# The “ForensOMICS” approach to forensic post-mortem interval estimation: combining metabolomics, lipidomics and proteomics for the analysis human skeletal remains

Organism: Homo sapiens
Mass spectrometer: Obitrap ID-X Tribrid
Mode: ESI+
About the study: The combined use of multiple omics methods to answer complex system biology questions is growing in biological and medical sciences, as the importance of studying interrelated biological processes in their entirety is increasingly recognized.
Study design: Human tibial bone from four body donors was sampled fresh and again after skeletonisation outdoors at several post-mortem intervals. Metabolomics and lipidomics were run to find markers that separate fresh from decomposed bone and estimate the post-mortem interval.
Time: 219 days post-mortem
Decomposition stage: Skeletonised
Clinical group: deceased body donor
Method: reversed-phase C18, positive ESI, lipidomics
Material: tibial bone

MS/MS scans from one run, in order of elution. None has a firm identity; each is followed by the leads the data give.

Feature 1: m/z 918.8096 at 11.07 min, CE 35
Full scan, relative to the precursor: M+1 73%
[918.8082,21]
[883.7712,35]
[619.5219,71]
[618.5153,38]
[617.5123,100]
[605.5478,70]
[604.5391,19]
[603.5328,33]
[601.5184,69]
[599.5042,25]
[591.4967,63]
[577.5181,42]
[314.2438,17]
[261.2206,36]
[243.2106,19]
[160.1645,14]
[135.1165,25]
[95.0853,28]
Ion formula probably C57H108NO7+.
Peak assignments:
95.0853 = C7H11+
135.1165 = C10H15+
243.2106 = C18H27+
261.2206 = C18H29O+
577.5181 = C37H69O4+
591.4967 = C37H67O5+
601.5184 = C39H69O4+
603.5328 = C39H71O4+
604.5391 = C39H72O4+•
605.5478 = C39H73O4+
617.5123 = C39H69O5+
883.7712 = C57H103O6+ loss of H2O + NH3
918.8082 = C57H108NO7+ precursor

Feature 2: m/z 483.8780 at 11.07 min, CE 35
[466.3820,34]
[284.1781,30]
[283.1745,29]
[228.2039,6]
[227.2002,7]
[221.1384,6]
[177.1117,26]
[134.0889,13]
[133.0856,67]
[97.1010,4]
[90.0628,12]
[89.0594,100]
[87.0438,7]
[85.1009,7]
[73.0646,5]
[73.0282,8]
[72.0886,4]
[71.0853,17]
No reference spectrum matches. No confident formula. Fragments with one fitting formula: 89.0594 C4H9O2+, 87.0438 C4H7O2+, 85.1009 C6H13+, 73.0282 C3H5O2+, 71.0853 C5H11+. The spectrum may be mixed.

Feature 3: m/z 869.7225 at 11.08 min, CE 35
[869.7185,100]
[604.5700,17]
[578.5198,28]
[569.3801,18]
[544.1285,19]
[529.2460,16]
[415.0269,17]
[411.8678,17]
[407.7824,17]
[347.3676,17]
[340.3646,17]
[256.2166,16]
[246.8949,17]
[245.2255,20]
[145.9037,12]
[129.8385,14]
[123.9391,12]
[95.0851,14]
Ion formula probably C53H98NaO7+. A better scan would help confirm this.

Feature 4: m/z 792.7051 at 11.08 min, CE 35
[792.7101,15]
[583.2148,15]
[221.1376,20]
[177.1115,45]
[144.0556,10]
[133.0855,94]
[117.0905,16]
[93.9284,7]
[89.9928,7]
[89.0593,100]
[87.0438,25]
Ion formula probably C49H94NO6+. The spectrum may be mixed.
Peak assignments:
87.0438 = C4H7O2+
117.0905 = C6H13O2+
792.7101 = C49H94NO6+ precursor

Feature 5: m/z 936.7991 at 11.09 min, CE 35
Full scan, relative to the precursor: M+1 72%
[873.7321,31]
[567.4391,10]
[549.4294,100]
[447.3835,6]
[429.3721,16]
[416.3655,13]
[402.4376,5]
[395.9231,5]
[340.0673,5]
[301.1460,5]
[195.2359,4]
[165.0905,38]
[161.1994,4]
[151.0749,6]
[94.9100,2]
Ion formula probably C60H106NO6+.
Peak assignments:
151.0749 = C9H11O2+
165.0905 = C10H13O2+
429.3721 = C29H49O2+
447.3835 = C29H51O3+
549.4294 = C37H57O3+
567.4391 = C37H59O4+
873.7321 = C58H97O5+ loss of C2H9NO

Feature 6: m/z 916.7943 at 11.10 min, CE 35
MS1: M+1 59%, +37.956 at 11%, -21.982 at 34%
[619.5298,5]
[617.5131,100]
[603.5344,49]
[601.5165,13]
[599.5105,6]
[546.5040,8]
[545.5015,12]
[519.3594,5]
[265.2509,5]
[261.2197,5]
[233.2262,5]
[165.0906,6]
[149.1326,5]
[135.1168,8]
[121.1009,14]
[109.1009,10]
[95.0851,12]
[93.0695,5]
Ion formula probably C57H106NO7+.
Peak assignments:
93.0695 = C7H9+
95.0851 = C7H11+
109.1009 = C8H13+
121.1009 = C9H13+
135.1168 = C10H15+
149.1326 = C11H17+
165.0906 = C10H13O2+
233.2262 = C17H29+
261.2197 = C18H29O+
265.2509 = C18H33O+
601.5165 = C39H69O4+
603.5344 = C39H71O4+
617.5131 = C39H69O5+
619.5298 = C39H71O5+

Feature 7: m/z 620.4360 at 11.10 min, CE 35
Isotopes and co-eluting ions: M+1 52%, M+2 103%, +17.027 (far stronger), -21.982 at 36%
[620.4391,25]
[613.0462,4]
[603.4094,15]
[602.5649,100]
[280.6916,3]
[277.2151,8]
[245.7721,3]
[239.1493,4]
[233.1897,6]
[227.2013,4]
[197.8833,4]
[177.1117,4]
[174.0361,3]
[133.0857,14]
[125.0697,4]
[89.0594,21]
The ion is C32H62NO10+.

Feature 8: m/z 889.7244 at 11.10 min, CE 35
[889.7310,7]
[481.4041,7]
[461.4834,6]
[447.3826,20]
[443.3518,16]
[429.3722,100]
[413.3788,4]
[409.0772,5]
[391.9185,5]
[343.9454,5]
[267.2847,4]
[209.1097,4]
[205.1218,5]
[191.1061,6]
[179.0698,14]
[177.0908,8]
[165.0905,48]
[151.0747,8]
Ion formula probably C58H97O6+.
Peak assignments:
151.0747 = C9H11O2+
165.0905 = C10H13O2+
177.0908 = C11H13O2+
179.0698 = C10H11O3+
191.1061 = C12H15O2+
205.1218 = C13H17O2+
429.3722 = C29H49O2+
443.3518 = C29H47O3+
447.3826 = C29H51O3+
481.4041 = C33H53O2+
889.7310 = C58H97O6+ precursor

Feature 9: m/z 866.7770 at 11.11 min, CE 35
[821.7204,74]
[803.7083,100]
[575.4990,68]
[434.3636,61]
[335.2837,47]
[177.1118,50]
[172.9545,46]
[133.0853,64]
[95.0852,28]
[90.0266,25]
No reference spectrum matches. No confident formula. Precursor loses C2H7N to 821.7204. Fragments with one fitting formula: 95.0852 C7H11+. The spectrum may be mixed.

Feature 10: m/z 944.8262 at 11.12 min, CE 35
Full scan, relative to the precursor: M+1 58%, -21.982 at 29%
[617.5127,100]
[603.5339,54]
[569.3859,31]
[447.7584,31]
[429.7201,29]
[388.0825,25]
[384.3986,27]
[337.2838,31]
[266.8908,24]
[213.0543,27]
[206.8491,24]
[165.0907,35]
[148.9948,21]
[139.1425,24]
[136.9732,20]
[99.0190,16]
Ion formula probably C59H110NO7+. A better scan would help confirm this.

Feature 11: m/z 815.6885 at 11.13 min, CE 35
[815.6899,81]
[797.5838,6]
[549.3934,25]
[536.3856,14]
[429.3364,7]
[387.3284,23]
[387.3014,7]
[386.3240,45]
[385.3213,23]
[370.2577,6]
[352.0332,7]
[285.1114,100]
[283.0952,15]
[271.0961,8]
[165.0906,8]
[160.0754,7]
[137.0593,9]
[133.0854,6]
The ion is C50H96KO5+. Another ion of the same compound would help confirm this.

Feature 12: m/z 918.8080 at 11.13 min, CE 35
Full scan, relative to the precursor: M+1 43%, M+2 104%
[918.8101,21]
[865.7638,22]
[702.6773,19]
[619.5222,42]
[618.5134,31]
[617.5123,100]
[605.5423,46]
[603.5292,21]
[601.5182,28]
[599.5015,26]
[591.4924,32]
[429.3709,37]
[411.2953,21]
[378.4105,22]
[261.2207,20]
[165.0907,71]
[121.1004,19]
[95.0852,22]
Ion formula probably C57H108NO7+. A better scan would help confirm this.
Peak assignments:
95.0852 = C7H11+
121.1004 = C9H13+
165.0907 = C10H13O2+
261.2207 = C18H29O+
411.2953 = C23H41NO5+•
429.3709 = C29H49O2+
601.5182 = C39H69O4+
617.5123 = C39H69O5+
865.7638 = C57H101O5+ loss of 2 H2O + NH3
918.8101 = C57H108NO7+ precursor

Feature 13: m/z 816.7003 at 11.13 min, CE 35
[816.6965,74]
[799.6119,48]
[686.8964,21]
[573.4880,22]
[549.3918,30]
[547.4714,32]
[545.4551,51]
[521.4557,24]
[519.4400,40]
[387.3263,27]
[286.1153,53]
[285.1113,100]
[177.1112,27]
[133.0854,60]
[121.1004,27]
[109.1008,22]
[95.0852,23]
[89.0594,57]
Ion formula probably C47H96N2O6P+. The selected precursor is its M+1 isotope peak. The spectrum may be mixed.

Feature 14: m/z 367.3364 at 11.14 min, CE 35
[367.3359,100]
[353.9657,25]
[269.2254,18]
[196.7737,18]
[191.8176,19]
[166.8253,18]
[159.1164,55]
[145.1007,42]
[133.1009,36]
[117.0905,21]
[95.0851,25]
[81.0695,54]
Tentatively 25-Hydroxycholesterol, CC(CCCC(C)(C)O)C1CCC2C3CC=C4CC(O)CCC4(C)C3CCC12C or a related isomer (C27H46O2, [M+H-2H2O]+). A better scan would help confirm this. The spectrum may be mixed.
Chance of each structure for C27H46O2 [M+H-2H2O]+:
22R-hydroxycholesterol (LMST01010086), CC(C)CCC(O)C(C)C1CCC2C3CC=C4CC(O)CCC4(C)C3CCC12C: 0.18
4beta-hydroxy-cholesterol (LMST01010014), CC(C)CCCC(C)C1CCC2C3CC=C4C(O)C(O)CCC4(C)C3CCC12C: 0.11
cholest-5-ene-3beta,24-diol, CC(C)C(O)CCC(C)C1CCC2C3CC=C4CC(O)CCC4(C)C3CCC12C: 0.11
25-Hydroxycholesterol, CC(CCCC(C)(C)O)C1CCC2C3CC=C4CC(O)CCC4(C)C3CCC12C: 0.08
7alpha-Hydroxycholesterol, CC(C)CCCC(C)C1CCC2C3C(O)C=C4CC(O)CCC4(C)C3CCC12C: 0.05
other: 0.47
Peak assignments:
81.0695 = C6H9+
95.0851 = C7H11+
145.1007 = C11H13+
159.1164 = C12H15+
269.2254 = C20H29+ loss of C7H14
367.3359 = C27H43+ precursor

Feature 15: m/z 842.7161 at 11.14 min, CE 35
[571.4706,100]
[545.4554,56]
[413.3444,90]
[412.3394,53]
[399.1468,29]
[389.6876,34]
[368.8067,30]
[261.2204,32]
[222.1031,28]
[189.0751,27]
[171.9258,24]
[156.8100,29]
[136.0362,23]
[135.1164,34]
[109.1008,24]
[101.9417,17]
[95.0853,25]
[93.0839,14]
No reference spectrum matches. No confident formula. Fragments with one fitting formula: 135.1164 C10H15+, 109.1008 C8H13+, 95.0853 C7H11+.

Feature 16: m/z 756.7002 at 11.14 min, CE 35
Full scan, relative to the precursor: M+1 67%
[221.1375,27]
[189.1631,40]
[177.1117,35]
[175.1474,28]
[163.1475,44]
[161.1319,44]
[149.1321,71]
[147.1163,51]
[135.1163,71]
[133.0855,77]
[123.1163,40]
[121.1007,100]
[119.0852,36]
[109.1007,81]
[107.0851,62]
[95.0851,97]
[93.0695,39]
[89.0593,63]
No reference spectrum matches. No confident formula. Fragments with one fitting formula: 163.1475 C12H19+, 161.1319 C12H17+, 149.1321 C11H17+, 147.1163 C11H15+, 135.1163 C10H15+, 123.1163 C9H15+, 121.1007 C9H13+, 119.0852 C9H11+, 109.1007 C8H13+, 107.0851 C8H11+, 95.0851 C7H11+, 93.0695 C7H9+, 89.0593 C4H9O2+.

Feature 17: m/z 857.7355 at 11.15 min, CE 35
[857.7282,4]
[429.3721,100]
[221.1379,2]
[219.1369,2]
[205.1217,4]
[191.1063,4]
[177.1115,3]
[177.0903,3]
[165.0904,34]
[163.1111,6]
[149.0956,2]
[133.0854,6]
Possibly a dimer of the ion at 429.3721. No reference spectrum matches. No confident formula. Fragments with one fitting formula: 163.1111 C11H15O+. The spectrum may be mixed.

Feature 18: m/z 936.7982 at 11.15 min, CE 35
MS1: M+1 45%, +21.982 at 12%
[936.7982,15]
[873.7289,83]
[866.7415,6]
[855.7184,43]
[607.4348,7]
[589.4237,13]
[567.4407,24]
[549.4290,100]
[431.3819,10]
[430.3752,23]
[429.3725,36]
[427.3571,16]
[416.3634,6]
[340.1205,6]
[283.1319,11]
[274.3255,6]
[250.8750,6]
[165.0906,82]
Ion formula probably C60H106NO6+.
Peak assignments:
165.0906 = C10H13O2+
283.1319 = C18H19O3+
427.3571 = C29H47O2+
429.3725 = C29H49O2+
549.4290 = C37H57O3+
567.4407 = C37H59O4+
855.7184 = C58H95O4+ loss of C2H11NO2
873.7289 = C58H97O5+ loss of C2H9NO
936.7982 = C60H106NO6+ precursor

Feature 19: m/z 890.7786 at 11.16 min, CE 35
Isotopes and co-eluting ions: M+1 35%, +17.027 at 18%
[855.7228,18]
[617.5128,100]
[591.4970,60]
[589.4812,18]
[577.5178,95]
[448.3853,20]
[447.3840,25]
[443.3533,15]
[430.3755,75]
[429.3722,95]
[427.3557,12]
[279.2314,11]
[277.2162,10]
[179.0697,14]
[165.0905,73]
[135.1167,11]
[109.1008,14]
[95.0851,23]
The ion is C55H104NO7+. Class: Glycerolipids. A better scan would help confirm this.
Peak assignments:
95.0851 = C7H11+
109.1008 = C8H13+
135.1167 = C10H15+
165.0905 = C10H13O2+
179.0697 = C10H11O3+
277.2162 = C18H29O2+
279.2314 = C18H31O2+
427.3557 = C29H47O2+
429.3722 = C29H49O2+
443.3533 = C32H45N+•
447.3840 = C32H49N+•
577.5178 = C37H69O4+
589.4812 = C37H65O5+
591.4970 = C37H67O5+
617.5128 = C39H69O5+

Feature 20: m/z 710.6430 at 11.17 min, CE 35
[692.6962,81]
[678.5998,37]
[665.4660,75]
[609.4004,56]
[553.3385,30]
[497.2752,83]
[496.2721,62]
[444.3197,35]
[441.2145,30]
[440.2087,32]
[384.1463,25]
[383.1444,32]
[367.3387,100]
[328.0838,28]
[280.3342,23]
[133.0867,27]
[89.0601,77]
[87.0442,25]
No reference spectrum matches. No confident formula. Fragments with one fitting formula: 89.0601 C4H9O2+, 87.0442 C4H7O2+.

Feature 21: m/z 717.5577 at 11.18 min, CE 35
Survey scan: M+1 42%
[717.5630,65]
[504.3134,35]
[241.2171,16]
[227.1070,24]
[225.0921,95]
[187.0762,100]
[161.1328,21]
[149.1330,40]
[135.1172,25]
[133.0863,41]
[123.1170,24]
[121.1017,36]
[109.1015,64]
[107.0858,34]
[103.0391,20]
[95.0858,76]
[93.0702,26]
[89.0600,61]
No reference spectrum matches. No confident formula. Fragments with one fitting formula: 123.1170 C9H15+, 107.0858 C8H11+, 103.0391 C4H7O3+, 95.0858 C7H11+, 89.0600 C4H9O2+.

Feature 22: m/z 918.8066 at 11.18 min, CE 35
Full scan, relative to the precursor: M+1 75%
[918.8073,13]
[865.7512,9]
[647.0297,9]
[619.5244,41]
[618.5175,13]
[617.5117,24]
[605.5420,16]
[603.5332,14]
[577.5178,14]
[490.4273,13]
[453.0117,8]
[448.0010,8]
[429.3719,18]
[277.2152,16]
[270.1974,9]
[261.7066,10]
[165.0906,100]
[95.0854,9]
Ion formula probably C57H108NO7+.
Peak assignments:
95.0854 = C7H11+
165.0906 = C10H13O2+
277.2152 = C18H29O2+
429.3719 = C29H49O2+
577.5178 = C37H69O4+
603.5332 = C39H71O4+
617.5117 = C39H69O5+
918.8073 = C57H108NO7+ precursor

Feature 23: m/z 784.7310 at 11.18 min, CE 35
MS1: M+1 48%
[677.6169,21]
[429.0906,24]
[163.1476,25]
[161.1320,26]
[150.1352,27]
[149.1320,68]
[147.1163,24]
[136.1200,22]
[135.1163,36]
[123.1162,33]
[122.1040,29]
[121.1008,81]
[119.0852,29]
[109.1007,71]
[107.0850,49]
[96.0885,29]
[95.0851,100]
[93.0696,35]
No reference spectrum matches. No confident formula. Fragments with one fitting formula: 163.1476 C12H19+, 161.1320 C12H17+, 149.1320 C11H17+, 147.1163 C11H15+, 135.1163 C10H15+, 123.1162 C9H15+, 121.1008 C9H13+, 119.0852 C9H11+, 109.1007 C8H13+, 107.0850 C8H11+, 95.0851 C7H11+, 93.0696 C7H9+.

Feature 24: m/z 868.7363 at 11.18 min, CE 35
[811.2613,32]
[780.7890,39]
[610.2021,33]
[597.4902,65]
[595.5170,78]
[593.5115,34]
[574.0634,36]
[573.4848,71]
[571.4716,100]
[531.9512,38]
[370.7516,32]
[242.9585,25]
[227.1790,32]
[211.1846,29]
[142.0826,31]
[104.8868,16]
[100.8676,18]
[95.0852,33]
The ion is C55H98NO6+.

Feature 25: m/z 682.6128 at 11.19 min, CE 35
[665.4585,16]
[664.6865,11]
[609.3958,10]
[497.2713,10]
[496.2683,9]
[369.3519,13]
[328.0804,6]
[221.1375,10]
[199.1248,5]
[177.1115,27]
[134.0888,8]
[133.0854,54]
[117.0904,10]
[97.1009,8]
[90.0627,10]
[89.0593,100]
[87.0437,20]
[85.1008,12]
A weak lead: CE 18:2;O, C45H76O3, [M+NH4]+. A better scan would help confirm this.
Peak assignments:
85.1008 = C6H13+
87.0437 = C4H7O2+
97.1009 = C7H13+
117.0904 = C6H13O2+
369.3519 = C27H45+
